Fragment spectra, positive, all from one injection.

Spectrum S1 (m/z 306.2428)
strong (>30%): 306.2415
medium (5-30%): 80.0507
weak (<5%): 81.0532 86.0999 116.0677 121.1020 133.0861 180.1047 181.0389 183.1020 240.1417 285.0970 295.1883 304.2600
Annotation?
Ion formula probably C19H32NO2+. A better scan would help confirm this. Eluted at 201 s.

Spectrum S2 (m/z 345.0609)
strong (>30%): 330.0359 [C16H10O8+•] 345.0593 [C17H13O8+ (precursor)]
medium (5-30%): 164.0104 199.0389 [C12H7O3+] 256.0378 257.0406 272.0341 273.0379 [C14H9O6+] 301.0342 [C15H9O7+] 302.0387 329.0294 [C16H9O8+] 331.0407 343.1413
weak (<5%): 137.0218
What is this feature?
Ion formula C17H13O8+; adduct and structure open. A better scan would help confirm this. (p = 0.97). Eluted at 201 s.
Chance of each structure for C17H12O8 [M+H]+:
  COc1cc2c(=O)oc3c(OC)c(O)cc4c(=O)oc(c1OC)c2c34 22%
  5,3',4'-Trihydroxy-3-methoxy-6,7-methylenedioxyflavone, COc1c(-c2ccc(O)c(O)c2)oc2cc3c(c(O)c2c1=O)OCO3 5%
  other 73%

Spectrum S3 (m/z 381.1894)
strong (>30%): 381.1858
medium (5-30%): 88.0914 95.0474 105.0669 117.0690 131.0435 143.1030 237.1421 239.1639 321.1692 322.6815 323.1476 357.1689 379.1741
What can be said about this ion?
Ion formula C18H30NaO7+; adduct and structure open. A better scan would help confirm this. Eluted at 202 s.

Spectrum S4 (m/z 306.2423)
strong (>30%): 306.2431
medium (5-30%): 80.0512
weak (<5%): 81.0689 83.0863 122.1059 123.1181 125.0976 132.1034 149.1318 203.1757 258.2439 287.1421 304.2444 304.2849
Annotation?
Ion formula probably C19H32NO2+. Eluted at 202 s.

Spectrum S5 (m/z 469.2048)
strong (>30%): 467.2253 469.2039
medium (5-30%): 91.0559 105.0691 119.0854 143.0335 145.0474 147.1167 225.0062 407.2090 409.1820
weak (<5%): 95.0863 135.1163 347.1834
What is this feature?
Neutral losses: C2H4O2 to 409.1820. Fragments with one fitting formula: 147.1167 C11H15+, 135.1163 C10H15+, 119.0854 C9H11+, 105.0691 C8H9+, 95.0863 C7H11+. Formula: undetermined. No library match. Eluted at 202 s.

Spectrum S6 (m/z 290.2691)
strong (>30%): 290.2686 [C16H36NO3+ (precursor)]
medium (5-30%): 88.0760 [C4H10NO+] 228.2325 [C14H30NO+]
weak (<5%): 102.0902 [C5H12NO+] 109.0971 115.0430 150.1131 [C6H16NO3+] 153.1274 [C10H17O+] 155.1464 185.0958 215.1304 229.2360 272.2614 273.2612
Best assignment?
Likely formula C16H35NO3 ([M+H]+, ion C16H36NO3+). A better scan would help confirm this. (p = 0.75). Eluted at 203 s.
Chance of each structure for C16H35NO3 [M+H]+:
  N,N-bis(2-hydroxyethyl)dodecan-1-amine oxide, CCCCCCCCCCCC[N+]([O-])(CCO)CCO 21%
  2-[decyl-[2-(2-hydroxyethoxy)ethyl]amino]ethanol, CCCCCCCCCCN(CCO)CCOCCO 19%
  1-[bis(2-hydroxyethyl)amino]dodecan-2-ol, CCCCCCCCCCC(O)CN(CCO)CCO 4%
  other 56%

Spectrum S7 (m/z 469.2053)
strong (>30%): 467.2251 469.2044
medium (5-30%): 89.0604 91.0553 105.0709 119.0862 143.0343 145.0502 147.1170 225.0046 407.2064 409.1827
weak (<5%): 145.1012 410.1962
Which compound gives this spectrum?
Ion formula probably C21H34NaO10+. This ion alone may not settle the call. Eluted at 203 s.

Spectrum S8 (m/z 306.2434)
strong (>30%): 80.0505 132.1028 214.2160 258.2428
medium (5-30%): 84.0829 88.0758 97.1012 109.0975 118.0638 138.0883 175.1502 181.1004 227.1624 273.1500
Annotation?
Ion formula probably C19H32NO2+. A better scan would help confirm this. Eluted at 203 s.

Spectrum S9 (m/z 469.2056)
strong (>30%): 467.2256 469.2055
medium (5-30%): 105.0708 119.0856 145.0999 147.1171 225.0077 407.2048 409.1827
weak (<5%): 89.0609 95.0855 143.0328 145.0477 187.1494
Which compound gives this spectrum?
Neutral losses: C2H4O2 to 409.1827. Fragments with one fitting formula: 147.1171 C11H15+, 119.0856 C9H11+, 95.0855 C7H11+. Formula: undetermined. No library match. Eluted at 204 s.

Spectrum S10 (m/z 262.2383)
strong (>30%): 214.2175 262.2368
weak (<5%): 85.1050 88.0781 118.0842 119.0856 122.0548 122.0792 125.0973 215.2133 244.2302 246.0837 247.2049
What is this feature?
Ion formula probably C14H32NO3+. A better scan would help confirm this. Eluted at 204 s.

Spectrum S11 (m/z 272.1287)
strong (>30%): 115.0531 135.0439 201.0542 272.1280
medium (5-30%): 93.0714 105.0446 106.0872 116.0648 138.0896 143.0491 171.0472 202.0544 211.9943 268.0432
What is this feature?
Candidate ion formulas, none certain: C16H18NO3+, score 0.82. Top candidate: [M+H]+ of C16H17NO3. If C16H18NO3+: fragment formulas: 201.0542 C12H9O3+, 143.0491 C10H7O+, 135.0439 C8H7O2+, 115.0531 C9H7+. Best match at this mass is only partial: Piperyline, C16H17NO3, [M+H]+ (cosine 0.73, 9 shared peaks). Eluted at 204 s.

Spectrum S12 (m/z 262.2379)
strong (>30%): 262.2379 [C14H32NO3+ (precursor)]
medium (5-30%): 214.2170 [C13H28NO+]
weak (<5%): 88.0763 [C4H10NO+] 109.1018 [C8H13+] 114.0628 118.0866 [C5H12NO2+] 122.0814 [C4H12NO3+] 123.0833 159.1182 172.0873 200.1967 214.1266 244.2254 [C14H30NO2+] 246.7350
What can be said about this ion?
Likely formula C14H31NO3 ([M+H]+, ion C14H32NO3+). (p = 0.80). Eluted at 205 s.
Chance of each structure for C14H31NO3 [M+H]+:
  N,N-bis(2-hydroxyethyl)decan-1-amine oxide, CCCCCCCCCC[N+]([O-])(CCO)CCO 35%
  other 65%

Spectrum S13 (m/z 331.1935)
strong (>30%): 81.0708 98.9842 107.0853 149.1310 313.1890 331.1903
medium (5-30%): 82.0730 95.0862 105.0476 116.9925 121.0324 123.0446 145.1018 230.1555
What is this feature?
Fragments with one fitting formula: 145.1018 C11H13+, 123.0446 C7H7O2+, 107.0853 C8H11+, 95.0862 C7H11+. Formula: undetermined. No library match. Eluted at 214 s.

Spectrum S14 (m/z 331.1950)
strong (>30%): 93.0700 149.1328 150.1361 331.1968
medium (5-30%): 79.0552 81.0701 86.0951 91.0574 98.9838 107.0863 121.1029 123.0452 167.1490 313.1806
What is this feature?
Fragments with one fitting formula: 149.1328 C11H17+, 107.0863 C8H11+, 93.0700 C7H9+, 81.0701 C6H9+. Formula: undetermined. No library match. Eluted at 215 s.

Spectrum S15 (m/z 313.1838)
strong (>30%): 85.1032 91.0545 [C7H7+] 313.1855 [C17H29O3S+ (precursor)]
medium (5-30%): 92.0585 93.0686 99.1230 105.0706 [C8H9+] 115.0565 [C6H11S+] 159.0110 [C6H7O3S+] 177.0154 192.1099 199.0432 205.0639 259.2173
What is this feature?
Ion formula probably C17H29O3S+. (p = 0.57). Eluted at 215 s.

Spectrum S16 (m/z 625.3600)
strong (>30%): 313.1840 [C17H29O3S+] 331.1942 [C17H31O4S+]
medium (5-30%): 89.0597 91.0553 171.1387 295.1748 [C14H31O2S2+] 314.1898 332.1983 333.1975 622.3530
weak (<5%): 85.1015 [C6H13+] 133.0856 159.0121 259.2237
Identity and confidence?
Ion formula probably C34H57O6S2+. (p = 0.89). Eluted at 216 s.
Chance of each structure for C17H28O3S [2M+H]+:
  4-undecylbenzenesulfonic acid, CCCCCCCCCCCc1ccc(S(=O)(=O)O)cc1 30%
  other 70%

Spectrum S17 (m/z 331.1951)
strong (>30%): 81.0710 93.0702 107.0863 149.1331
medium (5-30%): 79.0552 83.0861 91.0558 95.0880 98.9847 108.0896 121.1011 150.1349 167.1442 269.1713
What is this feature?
Fragments with one fitting formula: 149.1331 C11H17+, 121.1011 C9H13+, 93.0702 C7H9+, 83.0861 C6H11+. Formula: undetermined. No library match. Eluted at 216 s.

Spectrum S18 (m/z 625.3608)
strong (>30%): 91.0548 [C7H7+] 313.1823 [C17H29O3S+] 331.1940 [C17H31O4S+]
medium (5-30%): 85.1018 [C6H13+] 105.0704 [C8H9+] 171.1372 [C10H19O2+] 295.1721 [C17H27O2S+] 314.1832 332.1960
weak (<5%): 89.0604 133.0853 159.0138 296.1797 622.3471
What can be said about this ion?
Ion formula probably C34H57O6S2+. Class: Benzene and substituted derivatives. (p = 0.89). Eluted at 216 s.
Chance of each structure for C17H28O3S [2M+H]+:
  4-undecylbenzenesulfonic acid, CCCCCCCCCCCc1ccc(S(=O)(=O)O)cc1 30%
  other 70%

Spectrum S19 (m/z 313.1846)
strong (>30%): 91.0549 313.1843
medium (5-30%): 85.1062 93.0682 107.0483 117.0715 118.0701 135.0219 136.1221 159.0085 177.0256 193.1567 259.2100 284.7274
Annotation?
Fragments with one fitting formula: 91.0549 C7H7+. Often a marker: 91.0549 (benzyl or tropylium); isomers are possible. Formula: undetermined. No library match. Eluted at 216 s.

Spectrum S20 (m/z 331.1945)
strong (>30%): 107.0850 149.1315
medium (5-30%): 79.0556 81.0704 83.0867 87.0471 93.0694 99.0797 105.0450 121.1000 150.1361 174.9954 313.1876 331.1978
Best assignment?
Fragments with one fitting formula: 149.1315 C11H17+, 107.0850 C8H11+, 93.0694 C7H9+, 81.0704 C6H9+. Formula: undetermined. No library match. Eluted at 217 s.

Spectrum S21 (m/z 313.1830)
strong (>30%): 91.0546 [C7H7+] 171.0128 313.1815 [C17H29O3S+ (precursor)]
medium (5-30%): 105.0705 [C8H9+] 106.0777 [C8H10+•] 107.0493 [C7H7O+] 107.0848 [C8H11+] 119.0870 121.0999 131.0859 [C10H11+] 135.1132 147.1165 [C11H15+] 159.1194 [C9H19S+] 185.0254 [C8H9O3S+]
Annotation?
Ion formula probably C17H29O3S+. (p = 0.59). Eluted at 218 s.

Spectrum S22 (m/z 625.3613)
strong (>30%): 313.1844 [C17H29O3S+] 331.1951 [C17H31O4S+]
medium (5-30%): 91.0545 [C7H7+] 295.1726 [C17H27O2S+] 314.1869 332.1988
weak (<5%): 89.0614 119.0856 124.0804 133.0887 171.1350 185.0277 333.1922 [C17H33O2S2+] 623.3635
Best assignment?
Ion formula probably C34H57O6S2+. Class: Benzene and substituted derivatives. (p = 0.89). Eluted at 218 s.

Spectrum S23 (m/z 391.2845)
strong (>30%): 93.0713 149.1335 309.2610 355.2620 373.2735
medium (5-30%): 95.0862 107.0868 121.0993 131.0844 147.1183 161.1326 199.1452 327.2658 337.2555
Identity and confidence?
Ion formula C24H39O4+; adduct and structure open. A better scan would help confirm this. Eluted at 219 s.

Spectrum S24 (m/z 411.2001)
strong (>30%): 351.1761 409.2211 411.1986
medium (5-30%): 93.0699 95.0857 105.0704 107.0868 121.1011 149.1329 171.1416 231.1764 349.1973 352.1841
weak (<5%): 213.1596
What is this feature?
Likely formula C19H32O8 ([M+Na]+, ion C19H32NaO8+). Eluted at 219 s.

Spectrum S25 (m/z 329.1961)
strong (>30%): 107.0858 [C8H11+] 149.1332 [C11H17+]
medium (5-30%): 79.0555 81.0710 83.0859 [C6H11+] 93.0706 [C7H9+] 95.0848 [C7H11+] 105.0698 [C8H9+] 108.0905 121.1009 [C9H13+] 150.1366 189.1639 [C14H21+]
weak (<5%): 91.0548 [C7H7+] 167.1421 [C11H19O+]
Which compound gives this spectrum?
Likely formula C17H28O6 ([M+H]+, ion C17H29O6+). (p = 0.88). Eluted at 220 s.

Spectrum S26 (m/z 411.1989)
strong (>30%): 409.2196 411.2000 [C19H32NaO8+ (precursor)]
medium (5-30%): 79.0548 [C6H7+] 107.0841 121.0992 149.1315 [C11H17+] 171.1374 [C10H19O2+] 291.1574 349.1982 [C18H30NaO5+] 351.1783 [C17H28NaO6+]
weak (<5%): 189.1629 [C14H21+] 213.1658 231.1763 352.1799
What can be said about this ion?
Likely formula C19H32O8 ([M+Na]+, ion C19H32NaO8+). (p = 0.87). Eluted at 220 s.

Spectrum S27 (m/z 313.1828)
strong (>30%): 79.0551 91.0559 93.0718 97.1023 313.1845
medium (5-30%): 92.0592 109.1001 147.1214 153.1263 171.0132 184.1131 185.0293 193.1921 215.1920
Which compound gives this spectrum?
Fragments with one fitting formula: 109.1001 C8H13+. Formula: undetermined. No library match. Eluted at 220 s.

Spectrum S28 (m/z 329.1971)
strong (>30%): 107.0862 [C8H11+] 149.1332 [C11H17+]
medium (5-30%): 79.0558 81.0714 93.0717 121.1019 150.1335 189.1662
weak (<5%): 91.0546 95.0861 [C7H11+] 105.0695 108.0898 119.0861 167.1442
Best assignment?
Likely formula C17H28O6 ([M+H]+, ion C17H29O6+). A better scan would help confirm this. (p = 0.87). Eluted at 221 s.

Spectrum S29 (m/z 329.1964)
strong (>30%): 107.0854 [C8H11+] 149.1327 [C11H17+]
medium (5-30%): 79.0557 81.0708 91.0536 [C7H7+] 93.0711 105.0704 [C8H9+] 121.1029 150.1345 189.1648
weak (<5%): 83.0866 95.0866 109.1026 133.1020
Best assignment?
Likely formula C17H28O6 ([M+H]+, ion C17H29O6+). A better scan would help confirm this. (p = 0.88). Eluted at 221 s.

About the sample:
Organism: Homo sapiens
Acquired on: maXis
Study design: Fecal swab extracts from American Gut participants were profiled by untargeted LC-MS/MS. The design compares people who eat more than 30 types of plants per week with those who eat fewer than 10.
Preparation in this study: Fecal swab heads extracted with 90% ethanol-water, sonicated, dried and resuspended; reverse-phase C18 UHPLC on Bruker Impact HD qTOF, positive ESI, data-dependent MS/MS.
Extract: 90% ethanol-water
Material: feces (swab extract)
Dataset: AMG Veg 500 09222016
